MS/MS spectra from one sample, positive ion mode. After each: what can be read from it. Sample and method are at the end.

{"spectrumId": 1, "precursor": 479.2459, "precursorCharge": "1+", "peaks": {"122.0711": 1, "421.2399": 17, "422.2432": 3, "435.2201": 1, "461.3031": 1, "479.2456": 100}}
Ion C20H40NaO11+, likely [M+Na]+ of C20H40O11; structure open. This ion alone may not settle the call. Retention 7.7 min.
Peak formulas, by exact mass: 421.2399: C18H38NaO9+; 479.2456: precursor

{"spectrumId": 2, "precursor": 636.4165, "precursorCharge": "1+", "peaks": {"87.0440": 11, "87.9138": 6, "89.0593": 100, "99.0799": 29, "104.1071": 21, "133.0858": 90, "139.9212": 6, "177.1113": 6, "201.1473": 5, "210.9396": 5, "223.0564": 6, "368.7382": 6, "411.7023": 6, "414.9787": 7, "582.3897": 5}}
Best ion formula, uncertain: C28H62NO14+. Retention 8.8 min.
Peak formulas, by exact mass: 87.0440: C4H7O2+; 89.0593: C4H9O2+; 99.0799: C6H11O+; 133.0858: C6H13O3+; 177.1113: C8H17O4+; 201.1473: C11H21O3+

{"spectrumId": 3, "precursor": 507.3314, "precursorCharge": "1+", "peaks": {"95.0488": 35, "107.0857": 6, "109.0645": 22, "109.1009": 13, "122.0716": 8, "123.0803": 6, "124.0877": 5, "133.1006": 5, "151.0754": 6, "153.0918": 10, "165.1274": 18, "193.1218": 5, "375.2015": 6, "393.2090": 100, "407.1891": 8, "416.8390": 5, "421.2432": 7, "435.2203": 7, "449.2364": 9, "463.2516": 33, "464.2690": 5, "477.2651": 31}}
Small ions: 165.1274 C11H17O+, 151.0754 C9H11O2+, 123.0803 C8H11O+, 122.0716 C6H8N3+, 109.1009 C8H13+, 109.0645 C7H9O+, 107.0857 C8H11+, 95.0488 C6H7O+. Retention 8.2 min.

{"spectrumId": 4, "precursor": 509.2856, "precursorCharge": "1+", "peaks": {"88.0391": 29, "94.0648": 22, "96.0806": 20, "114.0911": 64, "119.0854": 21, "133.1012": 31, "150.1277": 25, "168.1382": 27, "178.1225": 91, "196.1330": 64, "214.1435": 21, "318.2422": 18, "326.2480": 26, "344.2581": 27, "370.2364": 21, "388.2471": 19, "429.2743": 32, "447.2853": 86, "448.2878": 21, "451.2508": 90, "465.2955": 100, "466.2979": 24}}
Losses from the precursor: CO2 to 465.2955. Small ions: 168.1382 C10H18NO+, 150.1277 C10H16N+, 133.1012 C10H13+, 119.0854 C9H11+, 114.0911 C6H12NO+, 96.0806 C6H10N+, 94.0648 C6H8N+, 88.0391 C3H6NO2+. Retention 7.3 min.

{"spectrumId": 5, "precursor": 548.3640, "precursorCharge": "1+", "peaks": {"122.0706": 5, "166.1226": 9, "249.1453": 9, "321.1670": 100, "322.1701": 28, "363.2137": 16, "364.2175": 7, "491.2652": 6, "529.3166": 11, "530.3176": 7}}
Composition C24H54NO12+; not identified further. This scan alone may not settle the call. Retention 8.1 min.

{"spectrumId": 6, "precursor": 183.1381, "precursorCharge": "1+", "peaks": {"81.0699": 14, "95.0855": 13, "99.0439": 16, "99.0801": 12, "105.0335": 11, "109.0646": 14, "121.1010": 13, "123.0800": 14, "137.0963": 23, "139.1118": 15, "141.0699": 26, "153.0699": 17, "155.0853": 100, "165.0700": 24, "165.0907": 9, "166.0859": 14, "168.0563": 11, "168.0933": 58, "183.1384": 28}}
Ion C11H19O2+, likely [M+H]+ of C11H18O2; structure open. Retention 6.7 min.

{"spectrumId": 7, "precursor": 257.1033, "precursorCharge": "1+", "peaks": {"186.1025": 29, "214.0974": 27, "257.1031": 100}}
Likely Lumiflavin, Cc1cc2nc3c(O)nc(=O)nc-3n(C)c2cc1C (C13H12N4O2, [M+H]+). Likely class: Pteridines and derivatives. Retention 6.3 min.
Chance of each structure for C13H12N4O2 [M+H]+: Lumiflavin, Cc1cc2nc3c(O)nc(=O)nc-3n(C)c2cc1C 0.79; something else 0.21
Peak formulas, by exact mass: 186.1025: C11H12N3+; 214.0974: C12H12N3O+; 257.1031: precursor

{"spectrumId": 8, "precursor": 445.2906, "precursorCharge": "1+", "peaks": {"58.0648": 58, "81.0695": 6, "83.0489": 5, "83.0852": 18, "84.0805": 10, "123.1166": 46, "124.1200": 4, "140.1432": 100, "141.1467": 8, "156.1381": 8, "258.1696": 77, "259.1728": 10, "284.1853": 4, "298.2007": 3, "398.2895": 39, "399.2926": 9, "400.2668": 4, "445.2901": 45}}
Tentative formulas, best first: C22H41N2O7+, score 0.54. Assuming C22H41N2O7+: peaks explained: 258.1696 C13H24NO4+, 156.1381 C9H18NO+, 140.1432 C9H18N+, 123.1166 C9H15+, 84.0805 C5H10N+, 83.0852 C6H11+, 83.0489 C5H7O+, 81.0695 C6H9+, 58.0648 C3H8N+. Retention 8.0 min.

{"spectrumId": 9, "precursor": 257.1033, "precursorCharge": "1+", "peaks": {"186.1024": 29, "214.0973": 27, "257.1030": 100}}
Likely Lumiflavin, Cc1cc2nc3c(O)nc(=O)nc-3n(C)c2cc1C (C13H12N4O2, [M+H]+). Likely class: Pteridines and derivatives. Retention 6.3 min.
Chance of each structure for C13H12N4O2 [M+H]+: Lumiflavin, Cc1cc2nc3c(O)nc(=O)nc-3n(C)c2cc1C 0.79; something else 0.21
Peak formulas, by exact mass: 186.1024: C11H12N3+; 214.0973: C12H12N3O+; 257.1030: precursor

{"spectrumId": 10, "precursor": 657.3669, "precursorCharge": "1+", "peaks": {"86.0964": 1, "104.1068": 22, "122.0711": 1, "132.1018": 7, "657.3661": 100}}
Best ion formula, uncertain: C28H58NaO15+. This ion alone may not settle the call. Retention 7.4 min.

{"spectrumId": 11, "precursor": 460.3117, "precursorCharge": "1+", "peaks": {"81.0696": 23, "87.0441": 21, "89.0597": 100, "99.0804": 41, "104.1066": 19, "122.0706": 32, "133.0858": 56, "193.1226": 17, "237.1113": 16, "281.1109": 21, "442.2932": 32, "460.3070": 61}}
Best ion formula, uncertain: C20H46NO10+. This ion alone may not settle the call. Retention 7.5 min.
Peak formulas, by exact mass: 81.0696: C6H9+; 87.0441: C4H7O2+; 89.0597: C4H9O2+; 99.0804: C6H11O+; 133.0858: C6H13O3+; 193.1226: C12H17O2+; 237.1113: C13H17O4+; 460.3070: precursor

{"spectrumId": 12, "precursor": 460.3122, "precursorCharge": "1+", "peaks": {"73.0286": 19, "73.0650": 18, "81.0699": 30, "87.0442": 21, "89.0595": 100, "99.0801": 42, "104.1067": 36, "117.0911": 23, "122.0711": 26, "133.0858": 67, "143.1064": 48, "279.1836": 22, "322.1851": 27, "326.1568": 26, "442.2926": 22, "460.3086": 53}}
Best ion formula, uncertain: C20H46NO10+. This scan alone may not settle the call. Retention 7.6 min.
Peak formulas, by exact mass: 73.0286: C3H5O2+; 73.0650: C4H9O+; 81.0699: C6H9+; 87.0442: C4H7O2+; 89.0595: C4H9O2+; 99.0801: C6H11O+; 117.0911: C6H13O2+; 133.0858: C6H13O3+; 143.1064: C8H15O2+; 460.3086: precursor

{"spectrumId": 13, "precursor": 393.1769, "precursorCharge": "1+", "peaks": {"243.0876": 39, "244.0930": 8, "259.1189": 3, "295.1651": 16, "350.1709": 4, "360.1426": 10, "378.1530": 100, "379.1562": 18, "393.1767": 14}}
Likely Cc1cc2c(cc1C)N(CC(O)C(O)C(O)CO)c1[nH]c(=O)[nH]c(=O)c1N2C (C18H24N4O6, [M+H]+). Retention 7.3 min.
Chance of each structure for C18H24N4O6 [M+H]+: Cc1cc2c(cc1C)N(CC(O)C(O)C(O)CO)c1[nH]c(=O)[nH]c(=O)c1N2C 0.71; something else 0.29
Peak formulas, by exact mass: 243.0876: C12H11N4O2+; 295.1651: C15H23N2O4+; 360.1426: C17H20N4O5+•; 378.1530: C17H22N4O6+•; 393.1767: precursor

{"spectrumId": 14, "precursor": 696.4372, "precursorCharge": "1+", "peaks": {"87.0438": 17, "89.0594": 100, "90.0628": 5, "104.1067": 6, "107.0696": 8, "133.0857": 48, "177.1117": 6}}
Likely HO-PEG15-OH, OCCOCCOCCOCCOCCOCCOCCOCCOCCOCCOCCOCCOCCOCCOCCO (C30H62O16, [M+NH4]+). Likely class: Organooxygen compounds. Retention 7.8 min.
Chance of each structure for C30H62O16 [M+NH4]+: HO-PEG15-OH, OCCOCCOCCOCCOCCOCCOCCOCCOCCOCCOCCOCCOCCOCCOCCO 0.89; something else 0.11
Peak formulas, by exact mass: 87.0438: C4H7O2+; 89.0594: C4H9O2+; 107.0696: C4H11O3+; 133.0857: C6H13O3+; 177.1117: C8H17O4+

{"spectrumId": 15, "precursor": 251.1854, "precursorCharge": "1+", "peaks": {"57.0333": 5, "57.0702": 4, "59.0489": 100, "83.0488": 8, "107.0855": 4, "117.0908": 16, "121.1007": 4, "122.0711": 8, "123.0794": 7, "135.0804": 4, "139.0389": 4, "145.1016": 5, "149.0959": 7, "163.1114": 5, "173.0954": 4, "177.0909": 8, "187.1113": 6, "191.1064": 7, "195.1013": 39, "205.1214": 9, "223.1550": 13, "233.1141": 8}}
Ion C12H27O5+, likely [M+H]+ of C12H26O5; structure open. Likely class: Organooxygen compounds. Retention 6.6 min.
Chance of each structure for C12H26O5 [M+H]+: Tetrapropylene glycol, CC(O)COC(C)COC(C)COC(C)CO 0.38; 3-[3-[3-(3-hydroxypropoxy)propoxy]propoxy]propan-1-ol, OCCCOCCCOCCCOCCCO 0.08; CC(O)COC(C)COCC(C)OCC(C)O 0.04; something else 0.50
Peak formulas, by exact mass: 57.0333: C3H5O+; 59.0489: C3H7O+; 83.0488: C5H7O+; 107.0855: C8H11+; 117.0908: C6H13O2+; 121.1007: C9H13+; 123.0794: C8H11O+; 135.0804: C9H11O+; 149.0959: C10H13O+; 163.1114: C11H15O+

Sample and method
Source: Ostreopsis
MS platform: LTQ Orbitrap Elite
This injection: material: culture supernatant; extract: PPL solid phase extraction at pH 8
Project: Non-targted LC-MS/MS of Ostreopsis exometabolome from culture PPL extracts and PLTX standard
Tags: Ostreopsis, DOM, exometabolome
